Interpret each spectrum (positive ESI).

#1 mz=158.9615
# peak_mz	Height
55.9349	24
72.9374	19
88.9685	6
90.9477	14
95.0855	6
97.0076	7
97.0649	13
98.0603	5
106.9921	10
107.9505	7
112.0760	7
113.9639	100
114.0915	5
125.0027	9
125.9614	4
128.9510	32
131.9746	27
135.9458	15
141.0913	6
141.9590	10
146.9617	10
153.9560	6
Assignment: Likely inorganic or metal-containing ion. (p = 0.80). tR 62 s.

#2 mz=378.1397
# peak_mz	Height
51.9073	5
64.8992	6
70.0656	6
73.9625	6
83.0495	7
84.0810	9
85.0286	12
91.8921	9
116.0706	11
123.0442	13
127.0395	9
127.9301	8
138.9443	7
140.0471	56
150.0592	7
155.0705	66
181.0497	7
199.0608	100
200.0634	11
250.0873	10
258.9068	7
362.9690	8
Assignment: [M+NH4]+ of C15H20O10; probably Glucosyringic acid, COc1cc(C(=O)O)cc(OC)c1OC1OC(CO)C(O)C(O)C1O or a near isomer. (p = 0.90). tR 63 s.
Peaks: 83.0495 C5H7O+ | 85.0286 C4H5O2+ | 123.0442 C7H7O2+ | 127.0395 C6H7O3+ | 140.0471 C7H8O3+• | 155.0705 C8H11O3+ | 181.0497 C9H9O4+ | 199.0608 C9H11O5+
Candidates for C15H20O10 [M+NH4]+, with the chance of each: Glucosyringic acid, COc1cc(C(=O)O)cc(OC)c1OC1OC(CO)C(O)C(O)C1O: 0.38 | Benzoic acid + 1O, 2MeO, O-Hex, COc1cc(C(=O)OC2OC(CO)C(O)C(O)C2O)cc(OC)c1O: 0.12 | none of these: 0.50

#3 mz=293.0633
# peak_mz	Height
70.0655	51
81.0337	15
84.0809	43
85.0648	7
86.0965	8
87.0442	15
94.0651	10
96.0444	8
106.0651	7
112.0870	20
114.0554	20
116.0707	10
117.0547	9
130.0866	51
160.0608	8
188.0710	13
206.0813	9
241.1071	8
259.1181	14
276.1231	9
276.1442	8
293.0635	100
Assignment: Low-mass fragments fit 160.0608 C6H10NO4+, 130.0866 C6H12NO2+, 117.0547 C5H9O3+, 116.0707 C5H10NO2+, 114.0554 C5H8NO2+, 112.0870 C5H10N3+, 106.0651 C7H8N+, 96.0444 C5H6NO+, 87.0442 C4H7O2+, 86.0965 C5H12N+, 85.0648 C5H9O+, 84.0809 C5H10N+, 81.0337 C5H5O+, 70.0655 C4H8N+. tR 59 s.

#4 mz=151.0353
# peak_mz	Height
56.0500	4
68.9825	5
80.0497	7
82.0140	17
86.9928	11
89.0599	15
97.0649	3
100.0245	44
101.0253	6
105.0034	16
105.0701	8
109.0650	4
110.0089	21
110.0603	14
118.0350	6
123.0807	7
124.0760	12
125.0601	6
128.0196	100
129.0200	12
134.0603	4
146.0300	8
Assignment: Probably not a sample metabolite as such: magnesium adduct ion, MgC5H7N2O2+. (p = 0.79). tR 60 s.

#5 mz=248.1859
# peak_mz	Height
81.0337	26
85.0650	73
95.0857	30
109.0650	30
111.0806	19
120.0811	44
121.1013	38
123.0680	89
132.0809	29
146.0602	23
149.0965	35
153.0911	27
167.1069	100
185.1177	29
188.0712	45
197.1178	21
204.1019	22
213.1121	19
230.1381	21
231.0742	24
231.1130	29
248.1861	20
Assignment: Tentative composition C12H26NO4+. (p = 0.82). tR 67 s.
Peaks: 81.0337 C5H5O+ | 85.0650 C5H9O+ | 95.0857 C7H11+ | 109.0650 C7H9O+ | 111.0806 C7H11O+ | 120.0811 C8H10N+ | 121.1013 C9H13+ | 123.0680 C7H9NO+• | 132.0809 C9H10N+ | 149.0965 C10H13O+ (C2H13NO3 lost) | 153.0911 C9H13O2+ (C3H13NO2 lost) | 167.1069 C10H15O2+ (C2H11NO2 lost) | 185.1177 C10H17O3+ (C2H9NO lost) | 248.1861 C12H26NO4+ (precursor)

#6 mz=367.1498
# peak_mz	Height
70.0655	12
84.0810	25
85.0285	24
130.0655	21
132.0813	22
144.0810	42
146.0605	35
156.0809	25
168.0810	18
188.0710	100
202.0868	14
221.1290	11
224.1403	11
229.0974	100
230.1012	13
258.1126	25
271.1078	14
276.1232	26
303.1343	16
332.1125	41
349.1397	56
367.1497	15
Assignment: Tentatively 1-beta-D-Glucopyranosyl-L-tryptophan, NC(Cc1cn(C2OC(CO)C(O)C(O)C2O)c2ccccc12)C(=O)O (C17H22N2O7, [M+H]+). Class: Nucleoside and nucleotide analogues. (p = 0.65). tR 59 s.
Peaks: 70.0655 C4H8N+ | 84.0810 C5H10N+ | 85.0285 C4H5O2+ | 130.0655 C9H8N+ | 132.0813 C9H10N+ | 144.0810 C10H10N+ | 146.0605 C9H8NO+ | 156.0809 C11H10N+ | 168.0810 C12H10N+ | 188.0710 C11H10NO2+ | 202.0868 C12H12NO2+ | 221.1290 C12H17N2O2+ | 224.1403 C13H20O3+• | 229.0974 C13H13N2O2+ | 258.1126 C15H16NO3+ | 271.1078 C15H15N2O3+ (C2H8O4 lost) | 276.1232 C15H18NO4+ (C2H5NO3 lost) | 303.1343 C16H19N2O4+ (CH2O2 + H2O lost) | 332.1125 C17H18NO6+ (H2O + NH3 lost) | 349.1397 C17H21N2O6+ (H2O lost) | 367.1497 C17H23N2O7+ (precursor)
Candidates for C17H22N2O7 [M+H]+, with the chance of each: 1-beta-D-Glucopyranosyl-L-tryptophan, NC(Cc1cn(C2OC(CO)C(O)C(O)C2O)c2ccccc12)C(=O)O: 0.65 | Tryptophan 2-C-mannoside, NC(Cc1c(C2OC(CO)C(O)C(O)C2O)[nH]c2ccccc12)C(=O)O: 0.09 | none of these: 0.26

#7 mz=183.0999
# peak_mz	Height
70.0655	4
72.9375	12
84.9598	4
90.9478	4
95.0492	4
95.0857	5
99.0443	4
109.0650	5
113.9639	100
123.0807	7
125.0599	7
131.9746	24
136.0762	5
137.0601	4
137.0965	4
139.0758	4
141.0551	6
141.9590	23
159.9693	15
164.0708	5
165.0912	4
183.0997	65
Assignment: Likely inorganic or metal-containing ion. A better scan would help confirm this. (p = 0.78). tR 56 s.

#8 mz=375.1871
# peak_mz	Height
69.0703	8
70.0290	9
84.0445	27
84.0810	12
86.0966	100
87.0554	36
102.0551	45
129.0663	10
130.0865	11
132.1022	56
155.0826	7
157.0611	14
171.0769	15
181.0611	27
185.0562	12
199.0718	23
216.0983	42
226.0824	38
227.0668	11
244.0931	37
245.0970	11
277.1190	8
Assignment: [M+H]+ of C15H26N4O7; a weak lead is Asn-Glu-Ile, CCC(C)C(NC(=O)C(CCC(=O)O)NC(=O)C(N)CC(N)=O)C(=O)O or something close to it. (p = 0.52). tR 58 s.
Peaks: 69.0703 C5H9+ | 70.0290 C3H4NO+ | 84.0445 C4H6NO+ | 84.0810 C5H10N+ | 86.0966 C5H12N+ | 87.0554 C3H7N2O+ | 102.0551 C4H8NO2+ | 129.0663 C5H9N2O2+ | 130.0865 C6H12NO2+ | 132.1022 C6H14NO2+ | 155.0826 C7H11N2O2+ | 157.0611 C6H9N2O3+ | 171.0769 C7H11N2O3+ | 181.0611 C8H9N2O3+ | 185.0562 C7H9N2O4+ | 199.0718 C8H11N2O4+ | 216.0983 C8H14N3O4+ | 226.0824 C9H12N3O4+ | 227.0668 C9H11N2O5+ | 244.0931 C9H14N3O5+ | 277.1190 C14H17N2O4+ (CH10N2O3 lost)
Candidates for C15H26N4O7 [M+H]+, with the chance of each: Asn-Glu-Ile, CCC(C)C(NC(=O)C(CCC(=O)O)NC(=O)C(N)CC(N)=O)C(=O)O: 0.34 | Asn-Glu-Leu, CC(C)CC(NC(=O)C(CCC(=O)O)NC(=O)C(N)CC(N)=O)C(=O)O: 0.03 | none of these: 0.63

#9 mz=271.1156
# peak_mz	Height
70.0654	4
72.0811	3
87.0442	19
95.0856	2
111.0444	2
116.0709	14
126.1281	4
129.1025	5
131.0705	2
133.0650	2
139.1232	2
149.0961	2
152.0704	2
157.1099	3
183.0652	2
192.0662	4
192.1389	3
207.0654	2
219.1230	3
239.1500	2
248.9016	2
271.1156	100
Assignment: Low-mass fragments fit 152.0704 C8H10NO2+, 149.0961 C10H13O+, 139.1232 C8H15N2+, 131.0705 C6H11O3+, 129.1025 C6H13N2O+, 116.0709 C5H10NO2+, 95.0856 C7H11+, 87.0442 C4H7O2+, 72.0811 C4H10N+, 70.0654 C4H8N+. tR 64 s.

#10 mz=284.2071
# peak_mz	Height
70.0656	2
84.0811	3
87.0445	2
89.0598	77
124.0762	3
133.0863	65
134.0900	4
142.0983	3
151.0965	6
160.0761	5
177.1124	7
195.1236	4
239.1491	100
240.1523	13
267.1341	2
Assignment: Tentatively 3,6,9,12,15-Pentaoxaheptadecan-1-ol, CCOCCOCCOCCOCCOCCO (C12H26O6, [M+NH4]+). Class: Organooxygen compounds. (p = 0.54). tR 62 s.
Peaks: 89.0598 C4H9O2+ | 133.0863 C6H13O3+ | 151.0965 C6H15O4+ | 239.1491 C10H23O6+ (C2H7N lost)
Candidates for C12H26O6 [M+NH4]+, with the chance of each: 3,6,9,12,15-Pentaoxaheptadecan-1-ol, CCOCCOCCOCCOCCOCCO: 0.54 | none of these: 0.46

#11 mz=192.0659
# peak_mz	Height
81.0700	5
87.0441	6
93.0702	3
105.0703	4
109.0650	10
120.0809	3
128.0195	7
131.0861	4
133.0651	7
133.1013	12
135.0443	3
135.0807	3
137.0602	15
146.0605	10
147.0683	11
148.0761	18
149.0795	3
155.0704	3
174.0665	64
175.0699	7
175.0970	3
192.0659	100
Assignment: Tentative composition C10H10NO3+. May be an in-source fragment. tR 65 s.

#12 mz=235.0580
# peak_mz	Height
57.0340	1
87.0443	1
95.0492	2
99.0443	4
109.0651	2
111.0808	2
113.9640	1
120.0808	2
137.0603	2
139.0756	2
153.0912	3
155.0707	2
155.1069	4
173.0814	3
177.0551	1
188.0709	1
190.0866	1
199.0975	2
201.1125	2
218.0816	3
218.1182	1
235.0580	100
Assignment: Low-mass fragments fit 155.0707 C8H11O3+, 137.0603 C8H9O2+, 111.0808 C7H11O+, 109.0651 C7H9O+, 99.0443 C5H7O2+, 95.0492 C6H7O+, 87.0443 C4H7O2+, 57.0340 C3H5O+. tR 60 s.

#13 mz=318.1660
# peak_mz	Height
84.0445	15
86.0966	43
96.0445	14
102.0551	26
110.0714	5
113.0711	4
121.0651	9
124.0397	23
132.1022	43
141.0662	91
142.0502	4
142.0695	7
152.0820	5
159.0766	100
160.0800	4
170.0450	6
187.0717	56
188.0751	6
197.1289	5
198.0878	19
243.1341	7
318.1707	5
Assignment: [M+H]+ of C13H23N3O6; a weak lead is Gly-Glu-Leu, CC(C)CC(NC(=O)C(CCC(=O)O)NC(=O)CN)C(=O)O or something close to it. Class: Carboxylic acids and derivatives. (p = 0.51). tR 58 s.
Peaks: 84.0445 C4H6NO+ | 86.0966 C5H12N+ | 96.0445 C5H6NO+ | 102.0551 C4H8NO2+ | 110.0714 C5H8N3+ | 121.0651 C8H9O+ | 124.0397 C6H6NO2+ | 132.1022 C6H14NO2+ | 141.0662 C6H9N2O2+ | 142.0502 C6H8NO3+ | 152.0820 C7H10N3O+ | 159.0766 C6H11N2O3+ | 170.0450 C7H8NO4+ | 187.0717 C7H11N2O4+ | 197.1289 C10H17N2O2+ | 198.0878 C8H12N3O3+ | 243.1341 C11H19N2O4+ (C2H5NO2 lost)
Candidates for C13H23N3O6 [M+H]+, with the chance of each: Gly-Glu-Leu, CC(C)CC(NC(=O)C(CCC(=O)O)NC(=O)CN)C(=O)O: 0.33 | Gly-Glu-Ile, CCC(C)C(NC(=O)C(CCC(=O)O)NC(=O)CN)C(=O)O: 0.09 | none of these: 0.58

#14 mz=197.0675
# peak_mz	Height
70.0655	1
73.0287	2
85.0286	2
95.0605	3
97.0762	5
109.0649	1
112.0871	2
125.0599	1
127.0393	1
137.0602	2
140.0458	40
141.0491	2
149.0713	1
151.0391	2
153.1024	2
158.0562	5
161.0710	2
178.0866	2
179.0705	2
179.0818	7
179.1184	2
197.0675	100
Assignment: Ion C7H9N4O3+, likely [M+H]+ of C7H8N4O3; structure open. (p = 0.90). tR 57 s.
Peaks: 73.0287 C3H5O2+ | 85.0286 C4H5O2+ | 95.0605 C5H7N2+ | 97.0762 C5H9N2+ (C2N2O3 lost) | 140.0458 C5H6N3O2+ (C2H3NO lost) | 158.0562 C5H8N3O3+ (C2HN lost) | 197.0675 C7H9N4O3+ (precursor)
Candidates for C7H8N4O3 [M+H]+, with the chance of each: 1,7-dimethyluric acid, Cn1c(=O)[nH]c2[nH]c(=O)n(C)c2c1=O: 0.35 | none of these: 0.65

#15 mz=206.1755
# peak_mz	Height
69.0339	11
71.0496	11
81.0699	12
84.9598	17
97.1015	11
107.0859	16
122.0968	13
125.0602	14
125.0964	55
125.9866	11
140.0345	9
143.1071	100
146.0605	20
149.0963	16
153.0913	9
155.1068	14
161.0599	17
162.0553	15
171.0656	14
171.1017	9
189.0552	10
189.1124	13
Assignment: Ion C10H24NO3+, likely [M+NH4]+ of C10H20O3; structure open. (p = 0.86). tR 58 s.
Peaks: 69.0339 C4H5O+ | 71.0496 C4H7O+ | 81.0699 C6H9+ | 97.1015 C7H13+ | 107.0859 C8H11+ (C2H13NO3 lost) | 125.0964 C8H13O+ (C2H11NO2 lost) | 143.1071 C8H15O2+ (C2H9NO lost)

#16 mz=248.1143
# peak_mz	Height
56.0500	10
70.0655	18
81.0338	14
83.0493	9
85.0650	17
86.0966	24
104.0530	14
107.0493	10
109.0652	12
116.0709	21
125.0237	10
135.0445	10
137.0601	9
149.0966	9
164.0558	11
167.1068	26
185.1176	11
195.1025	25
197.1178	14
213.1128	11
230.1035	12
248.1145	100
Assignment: Tentative composition C11H14N5O2+. A better scan would help confirm this. tR 55 s.

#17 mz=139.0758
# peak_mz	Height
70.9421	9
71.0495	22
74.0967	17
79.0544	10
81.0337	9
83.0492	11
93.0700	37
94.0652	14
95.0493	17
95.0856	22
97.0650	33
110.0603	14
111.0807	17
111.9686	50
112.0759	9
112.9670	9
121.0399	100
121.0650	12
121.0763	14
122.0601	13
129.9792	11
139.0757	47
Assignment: The ion is C8H11O2+. A better scan would help confirm this. tR 62 s.

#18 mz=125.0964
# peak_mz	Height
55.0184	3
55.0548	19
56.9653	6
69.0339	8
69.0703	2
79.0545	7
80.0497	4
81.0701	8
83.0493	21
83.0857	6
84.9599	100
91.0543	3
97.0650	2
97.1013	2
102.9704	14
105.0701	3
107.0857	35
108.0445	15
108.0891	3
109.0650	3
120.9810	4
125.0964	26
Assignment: Ion C8H13O+, likely [M+H]+ of C8H12O; structure open. Much of the strong signal is not assigned to this ion. tR 57 s.

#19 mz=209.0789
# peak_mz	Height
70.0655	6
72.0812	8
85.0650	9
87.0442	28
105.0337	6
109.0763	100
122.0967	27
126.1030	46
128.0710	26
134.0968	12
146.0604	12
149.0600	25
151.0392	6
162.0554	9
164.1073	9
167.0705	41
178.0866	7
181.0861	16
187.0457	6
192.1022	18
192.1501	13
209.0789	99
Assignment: The ion is C9H14NaO4+. This ion alone may not settle the call. tR 55 s.

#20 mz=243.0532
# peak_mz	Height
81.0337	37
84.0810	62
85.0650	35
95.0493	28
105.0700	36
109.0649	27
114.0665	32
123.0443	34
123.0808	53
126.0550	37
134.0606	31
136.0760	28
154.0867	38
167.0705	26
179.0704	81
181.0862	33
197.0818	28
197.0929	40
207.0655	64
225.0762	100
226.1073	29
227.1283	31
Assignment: Low-mass fragments fit 154.0867 C8H12NO2+, 136.0760 C8H10NO+, 126.0550 C6H8NO2+, 123.0808 C8H11O+, 123.0443 C7H7O2+, 114.0665 C4H8N3O+, 109.0649 C7H9O+, 105.0700 C8H9+, 95.0493 C6H7O+, 85.0650 C5H9O+, 84.0810 C5H10N+, 81.0337 C5H5O+. tR 68 s.

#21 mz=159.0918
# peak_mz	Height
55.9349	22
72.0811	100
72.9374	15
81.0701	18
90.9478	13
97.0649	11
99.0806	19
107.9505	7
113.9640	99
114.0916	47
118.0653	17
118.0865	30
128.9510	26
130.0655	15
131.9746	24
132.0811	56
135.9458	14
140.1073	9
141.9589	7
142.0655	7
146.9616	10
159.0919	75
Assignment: Tentative composition C10H11N2+. Much of the strong signal is not assigned to this ion. tR 67 s.

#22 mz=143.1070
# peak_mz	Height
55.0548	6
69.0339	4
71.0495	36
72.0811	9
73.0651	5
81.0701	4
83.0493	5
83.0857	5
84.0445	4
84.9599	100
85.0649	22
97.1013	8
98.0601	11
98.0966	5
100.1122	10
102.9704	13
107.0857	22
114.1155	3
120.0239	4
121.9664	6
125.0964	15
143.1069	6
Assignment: Ion C8H15O2+, likely [M+H]+ of C8H14O2; structure open. Much of the strong signal is not assigned to this ion. tR 66 s.

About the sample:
Organism: Homo sapiens
MS platform: Q Exactive
Study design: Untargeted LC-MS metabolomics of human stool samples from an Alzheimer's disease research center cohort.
Material: stool
Title: U19 Stanford ADRC Samples
